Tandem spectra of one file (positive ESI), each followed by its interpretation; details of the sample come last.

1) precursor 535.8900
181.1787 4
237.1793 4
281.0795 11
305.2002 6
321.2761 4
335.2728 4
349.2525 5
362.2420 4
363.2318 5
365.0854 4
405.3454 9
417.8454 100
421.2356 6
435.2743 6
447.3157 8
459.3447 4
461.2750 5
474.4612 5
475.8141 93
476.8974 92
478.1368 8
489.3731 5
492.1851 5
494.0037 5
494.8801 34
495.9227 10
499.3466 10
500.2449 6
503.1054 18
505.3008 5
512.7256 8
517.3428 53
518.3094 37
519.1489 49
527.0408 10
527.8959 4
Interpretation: Likely inorganic or metal-containing ion. A better scan would help confirm this. (p = 0.78). Elutes at 12.7 min.

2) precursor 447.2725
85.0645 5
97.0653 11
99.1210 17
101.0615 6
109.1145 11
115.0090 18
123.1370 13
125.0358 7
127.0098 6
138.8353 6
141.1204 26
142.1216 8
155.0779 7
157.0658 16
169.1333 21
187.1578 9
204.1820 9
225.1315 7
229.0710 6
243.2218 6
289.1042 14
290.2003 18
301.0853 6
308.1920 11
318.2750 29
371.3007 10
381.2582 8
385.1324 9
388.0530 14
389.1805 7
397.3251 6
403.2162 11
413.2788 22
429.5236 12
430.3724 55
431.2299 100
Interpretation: By mass alone: 169.1333 C9H17N2O+, 97.0653 C6H9O+, 85.0645 C5H9O+. Elutes at 13.6 min.

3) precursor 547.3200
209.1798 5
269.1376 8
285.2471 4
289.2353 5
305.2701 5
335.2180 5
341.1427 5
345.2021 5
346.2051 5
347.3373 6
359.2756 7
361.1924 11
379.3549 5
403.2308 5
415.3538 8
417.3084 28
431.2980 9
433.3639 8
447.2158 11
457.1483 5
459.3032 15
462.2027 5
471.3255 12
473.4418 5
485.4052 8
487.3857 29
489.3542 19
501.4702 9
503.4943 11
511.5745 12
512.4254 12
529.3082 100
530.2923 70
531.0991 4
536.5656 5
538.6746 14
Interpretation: Tentative formulas, best first: C30H47N2O5S+ (score 0.10, explains 39%). Elutes at 18.1 min.

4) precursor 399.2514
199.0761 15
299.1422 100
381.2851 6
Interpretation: The ion is C18H40O7P+. A better scan would help confirm this. Much of the strong signal is not assigned to this ion. Elutes at 20.3 min.

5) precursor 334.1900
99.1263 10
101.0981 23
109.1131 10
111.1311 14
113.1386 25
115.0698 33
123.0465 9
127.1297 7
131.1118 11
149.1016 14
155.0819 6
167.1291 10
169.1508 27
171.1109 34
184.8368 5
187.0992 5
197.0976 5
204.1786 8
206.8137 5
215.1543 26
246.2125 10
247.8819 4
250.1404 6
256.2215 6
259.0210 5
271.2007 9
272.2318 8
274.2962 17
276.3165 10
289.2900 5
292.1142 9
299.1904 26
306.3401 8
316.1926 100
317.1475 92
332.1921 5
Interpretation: Precursor loses C8H13NO5 to 131.1118. By mass alone: 167.1291 C8H15N4+, 155.0819 C7H11N2O2+. Elutes at 20.6 min.

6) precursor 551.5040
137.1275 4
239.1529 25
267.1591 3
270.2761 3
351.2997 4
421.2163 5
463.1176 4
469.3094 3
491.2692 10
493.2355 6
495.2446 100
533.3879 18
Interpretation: The ion is C35H67O4+. A better scan would help confirm this. Elutes at 23.4 min.

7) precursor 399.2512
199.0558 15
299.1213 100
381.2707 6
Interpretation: The ion is C18H40O7P+. A better scan would help confirm this. Much of the strong signal is not assigned to this ion. Elutes at 27.7 min.

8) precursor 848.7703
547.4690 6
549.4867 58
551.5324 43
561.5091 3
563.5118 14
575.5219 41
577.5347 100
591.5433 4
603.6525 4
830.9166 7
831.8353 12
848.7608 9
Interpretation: The ion is C53H102NO6+. A better scan would help confirm this. Elutes at 28.0 min.

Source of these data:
Acquired on: LTQ Velos ETD
This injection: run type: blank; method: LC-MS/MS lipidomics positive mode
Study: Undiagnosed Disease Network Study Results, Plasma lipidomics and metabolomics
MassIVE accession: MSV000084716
